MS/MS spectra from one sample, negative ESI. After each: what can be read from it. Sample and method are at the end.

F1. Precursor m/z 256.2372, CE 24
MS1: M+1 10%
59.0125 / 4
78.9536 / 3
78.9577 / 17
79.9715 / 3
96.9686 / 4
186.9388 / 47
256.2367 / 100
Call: Ion formula probably C16H31O2-. The selected precursor is its M+1 isotope peak. It comes off at 1.3 min.

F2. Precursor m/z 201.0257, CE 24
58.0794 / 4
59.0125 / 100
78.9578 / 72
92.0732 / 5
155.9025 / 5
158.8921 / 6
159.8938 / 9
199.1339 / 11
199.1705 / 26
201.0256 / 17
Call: Formula: undetermined. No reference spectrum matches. The spectrum may be mixed. It comes off at 1.3 min.

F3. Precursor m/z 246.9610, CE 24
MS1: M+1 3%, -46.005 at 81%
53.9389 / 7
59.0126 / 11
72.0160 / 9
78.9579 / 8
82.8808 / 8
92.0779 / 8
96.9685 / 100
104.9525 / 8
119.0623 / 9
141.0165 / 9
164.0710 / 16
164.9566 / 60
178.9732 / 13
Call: Likely inorganic or metal-containing ion. It comes off at 1.3 min.

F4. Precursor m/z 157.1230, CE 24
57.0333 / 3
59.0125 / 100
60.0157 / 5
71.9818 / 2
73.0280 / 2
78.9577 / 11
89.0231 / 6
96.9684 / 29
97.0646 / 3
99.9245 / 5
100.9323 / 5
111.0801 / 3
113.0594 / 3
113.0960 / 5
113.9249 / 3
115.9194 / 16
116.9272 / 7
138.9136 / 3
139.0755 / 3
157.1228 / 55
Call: Ranked ion formulas (unconfirmed): C9H17O2- (30% of fragment height). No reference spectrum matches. The spectrum may be mixed. It comes off at 1.3 min.

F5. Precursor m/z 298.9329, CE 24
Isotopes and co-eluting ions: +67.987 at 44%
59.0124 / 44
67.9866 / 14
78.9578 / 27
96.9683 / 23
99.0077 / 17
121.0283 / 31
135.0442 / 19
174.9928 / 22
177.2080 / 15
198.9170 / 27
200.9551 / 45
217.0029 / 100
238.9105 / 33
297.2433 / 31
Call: Likely inorganic or metal-containing ion. It comes off at 1.3 min.

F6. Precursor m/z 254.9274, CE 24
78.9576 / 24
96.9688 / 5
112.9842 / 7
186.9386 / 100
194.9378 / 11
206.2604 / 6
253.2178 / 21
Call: Likely inorganic or metal-containing ion. The spectrum may be mixed. It comes off at 1.3 min.

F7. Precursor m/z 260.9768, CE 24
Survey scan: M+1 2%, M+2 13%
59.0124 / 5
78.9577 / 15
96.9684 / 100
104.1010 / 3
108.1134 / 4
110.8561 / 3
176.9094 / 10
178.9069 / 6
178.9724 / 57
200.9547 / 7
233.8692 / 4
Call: Likely inorganic or metal-containing ion. It comes off at 1.3 min.

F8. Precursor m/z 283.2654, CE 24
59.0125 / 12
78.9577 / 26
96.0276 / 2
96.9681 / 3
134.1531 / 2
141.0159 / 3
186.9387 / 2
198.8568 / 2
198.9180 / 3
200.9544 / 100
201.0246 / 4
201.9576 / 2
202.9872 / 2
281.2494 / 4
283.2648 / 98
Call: Ion C18H35O2-, likely [M-H]- of C18H36O2; structure open. Much of the strong signal is not assigned to this ion. The spectrum may be mixed. It comes off at 1.3 min.

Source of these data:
Organism or sample type: Homo sapiens
MS platform: Thermo Q Exactive Orbitrap
Genotype: IFITM3 overexpression
Strain: K562
Material: cultured cells
Sample metadata: chromatography: Reversed phase; ACQUITY UPLC HSS T3 (150 x 2.1mm,1.8um); group: K562 Oe-IFITM3
Dataset: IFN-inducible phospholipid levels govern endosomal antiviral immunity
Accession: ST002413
